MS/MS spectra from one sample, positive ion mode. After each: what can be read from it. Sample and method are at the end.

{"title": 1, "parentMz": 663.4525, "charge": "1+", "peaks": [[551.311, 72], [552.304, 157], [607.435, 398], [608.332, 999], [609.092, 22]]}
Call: Ion formula C42H64O4P+; adduct and structure open. A better scan would help confirm this. Some main peaks are unassigned, so the spectrum may be mixed. Elutes at 1286 s.

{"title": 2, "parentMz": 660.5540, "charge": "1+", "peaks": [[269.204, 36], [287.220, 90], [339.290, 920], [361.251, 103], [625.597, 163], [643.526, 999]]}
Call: Ion formula C41H74NO5+; adduct and structure open. A better scan would help confirm this. Elutes at 1328 s.

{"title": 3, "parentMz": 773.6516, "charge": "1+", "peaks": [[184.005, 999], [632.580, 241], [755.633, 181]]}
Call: Tentative composition C44H90N2O6P+. A better scan would help confirm this. Some main peaks are unassigned, so the spectrum may be mixed. Elutes at 1337 s.

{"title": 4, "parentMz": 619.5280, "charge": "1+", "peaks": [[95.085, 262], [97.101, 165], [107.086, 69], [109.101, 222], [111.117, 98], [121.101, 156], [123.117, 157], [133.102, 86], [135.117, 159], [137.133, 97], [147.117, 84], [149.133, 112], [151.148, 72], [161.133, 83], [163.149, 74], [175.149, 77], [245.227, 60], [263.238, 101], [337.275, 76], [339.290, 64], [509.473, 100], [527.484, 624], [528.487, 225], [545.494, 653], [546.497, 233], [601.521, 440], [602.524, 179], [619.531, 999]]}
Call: Tentative composition C39H71O5+. Elutes at 1337 s.
Peaks: 95.085 C7H11+; 97.101 C7H13+; 107.086 C8H11+; 109.101 C8H13+; 111.117 C8H15+; 121.101 C9H13+; 123.117 C9H15+; 133.102 C10H13+; 135.117 C10H15+; 137.133 C10H17+; 147.117 C11H15+; 149.133 C11H17+; 151.148 C11H19+; 161.133 C12H17+; 163.149 C12H19+; 175.149 C13H19+; 245.227 C18H29+; 263.238 C18H31O+; 337.275 C21H37O3+; 339.290 C21H39O3+; 509.473 C36H61O+ (loss of C3H10O4); 527.484 C36H63O2+ (loss of C3H8O3); 545.494 C36H65O3+ (loss of C3H6O2); 601.521 C39H69O4+ (loss of H2O); 619.531 precursor

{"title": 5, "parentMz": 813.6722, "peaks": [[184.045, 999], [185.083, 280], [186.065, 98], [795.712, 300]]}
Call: Tentative composition C47H92N2O6P+. The selected precursor is its M+2 isotope peak. Elutes at 1324 s.

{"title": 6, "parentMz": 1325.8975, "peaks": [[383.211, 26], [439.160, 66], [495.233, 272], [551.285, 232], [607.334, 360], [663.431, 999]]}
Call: Tentative composition C84H127O8P2+. This ion alone may not settle the call. Some main peaks are unassigned, so the spectrum may be mixed. Elutes at 1256 s.

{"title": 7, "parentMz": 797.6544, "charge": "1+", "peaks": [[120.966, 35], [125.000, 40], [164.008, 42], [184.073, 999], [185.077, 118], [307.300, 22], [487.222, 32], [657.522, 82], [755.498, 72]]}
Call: Tentative composition C46H90N2O6P+. A better scan would help confirm this. (p = 0.59). Elutes at 1284 s.
Peaks: 125.000 C2H6O4P+; 184.073 C5H15NO4P+; 657.522 C38H74O6P+ (loss of C8H16N2)

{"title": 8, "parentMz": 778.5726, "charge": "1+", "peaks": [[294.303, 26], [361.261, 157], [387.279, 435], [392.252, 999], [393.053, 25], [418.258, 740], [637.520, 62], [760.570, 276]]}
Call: Ion formula C45H81NO7P+; adduct and structure open. A better scan would help confirm this. Elutes at 1303 s.

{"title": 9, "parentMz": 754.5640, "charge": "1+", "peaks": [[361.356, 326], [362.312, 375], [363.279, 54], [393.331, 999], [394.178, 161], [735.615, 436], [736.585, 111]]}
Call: Tentative composition C43H79NO7P+. The selected precursor is its M+2 isotope peak. Elutes at 1300 s.

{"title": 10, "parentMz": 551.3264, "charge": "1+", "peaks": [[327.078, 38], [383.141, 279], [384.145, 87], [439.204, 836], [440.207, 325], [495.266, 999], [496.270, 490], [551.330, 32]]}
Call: C34H48O4P+; most likely C34H47O4P as [M+H]+. No structure assigned. A better scan would help confirm this. (p = 0.70). Elutes at 1256 s.
Possible structures for C34H47O4P [M+H]+ (probability): 0.17 bis(2,4-ditert-butylphenyl) phenyl phosphate, CC(C)(C)c1ccc(OP(=O)(Oc2ccccc2)Oc2ccc(C(C)(C)C)cc2C(C)(C)C)c(C(C)(C)C)c1; 0.83 not listed
Peaks: 383.141 C22H24O4P+ (loss of C12H24); 439.204 C26H32O4P+ (loss of C8H16); 495.266 C30H40O4P+ (loss of C4H8); 551.330 precursor

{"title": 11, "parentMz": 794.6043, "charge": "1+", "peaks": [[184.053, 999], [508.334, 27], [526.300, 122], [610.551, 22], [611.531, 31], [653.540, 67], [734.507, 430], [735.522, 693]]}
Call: Tentative composition C46H85NO7P+. A better scan would help confirm this. Elutes at 1283 s.

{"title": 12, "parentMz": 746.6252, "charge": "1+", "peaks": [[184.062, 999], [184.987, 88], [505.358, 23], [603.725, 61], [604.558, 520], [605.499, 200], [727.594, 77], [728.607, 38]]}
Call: Tentative composition C42H86N2O6P+. The selected precursor is its M+1 isotope peak. Elutes at 1266 s.

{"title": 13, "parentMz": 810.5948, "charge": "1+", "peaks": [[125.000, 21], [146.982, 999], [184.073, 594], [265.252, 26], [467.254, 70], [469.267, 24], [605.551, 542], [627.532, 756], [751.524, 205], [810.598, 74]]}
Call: Ion formula C44H86NNaO8P+; adduct and structure open. A better scan would help confirm this. (p = 0.92). Elutes at 1312 s.
Peaks: 146.982 C2H5NaO4P+; 467.254 C23H41NaO6P+; 605.551 C39H73O4+; 627.532 C39H72NaO4+ (loss of C5H14NO4P); 751.524 C41H77NaO8P+ (loss of C3H9N); 810.598 precursor

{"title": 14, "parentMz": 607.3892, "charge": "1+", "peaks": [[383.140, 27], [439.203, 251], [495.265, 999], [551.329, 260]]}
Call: C38H56O4P+; most likely C38H55O4P as [M+H]+. No structure assigned. Class: Organic phosphoric acids and derivatives. (p = 0.88). Elutes at 1262 s.
Possible structures for C38H55O4P [M+H]+ (probability): 0.16 CC(C)(C)c1ccc(OP(=O)(Oc2ccc(C(C)(C)C)cc2C(C)(C)C)Oc2ccc(C(C)(C)C)cc2C(C)(C)C)cc1 (in silico); 0.04 (2-tert-butylphenyl) bis(2,4-ditert-butylphenyl) phosphate, CC(C)(C)c1ccc(OP(=O)(Oc2ccccc2C(C)(C)C)Oc2ccc(C(C)(C)C)cc2C(C)(C)C)c(C(C)(C)C)c1; 0.80 not listed
Peaks: 439.203 C26H32O4P+ (loss of C12H24); 495.265 C30H40O4P+ (loss of C8H16); 551.329 C34H48O4P+ (loss of C4H8)

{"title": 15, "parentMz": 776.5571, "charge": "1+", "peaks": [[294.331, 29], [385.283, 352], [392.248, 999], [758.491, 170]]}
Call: Tentatively the lipid PE 40:5 (C45H80NO8P, [M+H-H2O]+). (p = 0.68). Elutes at 1274 s.

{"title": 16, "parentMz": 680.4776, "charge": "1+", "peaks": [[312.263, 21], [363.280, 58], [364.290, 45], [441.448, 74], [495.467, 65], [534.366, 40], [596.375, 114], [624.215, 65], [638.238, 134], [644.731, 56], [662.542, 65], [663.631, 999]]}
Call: Tentative composition C42H67NO4P+. This ion alone may not settle the call. Some main peaks are unassigned, so the spectrum may be mixed. Elutes at 1264 s.

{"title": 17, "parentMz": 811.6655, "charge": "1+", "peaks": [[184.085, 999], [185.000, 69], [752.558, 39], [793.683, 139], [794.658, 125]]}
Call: Tentatively the lipid SM 42:3;O2 (C47H91N2O6P, [M+H]+). A better scan would help confirm this. (p = 0.67). Elutes at 1316 s.
Peaks: 184.085 C8H12N2O3+•; 185.000 C7H6O4P+

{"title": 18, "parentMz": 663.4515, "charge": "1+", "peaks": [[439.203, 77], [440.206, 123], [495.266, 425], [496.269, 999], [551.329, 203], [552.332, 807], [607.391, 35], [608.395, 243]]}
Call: [M+H]+ of C42H63O4P, probably Tris(2,4-di-tert-butylphenyl)phosphate, CC(C)(C)c1ccc(OP(=O)(Oc2ccc(C(C)(C)C)cc2C(C)(C)C)Oc2ccc(C(C)(C)C)cc2C(C)(C)C)c(C(C)(C)C)c1. Elutes at 1261 s.

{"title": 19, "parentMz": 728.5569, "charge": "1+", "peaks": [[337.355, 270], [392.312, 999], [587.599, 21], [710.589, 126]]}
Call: Tentative composition C41H79NO7P+. Elutes at 1312 s.

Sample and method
Organism or sample type: Homo sapiens
Sample: extract: modified Folch chloroform/methanol; material: plasma; method: LC-MS positive mode, Orbitrap Velos, CSH column
Dataset: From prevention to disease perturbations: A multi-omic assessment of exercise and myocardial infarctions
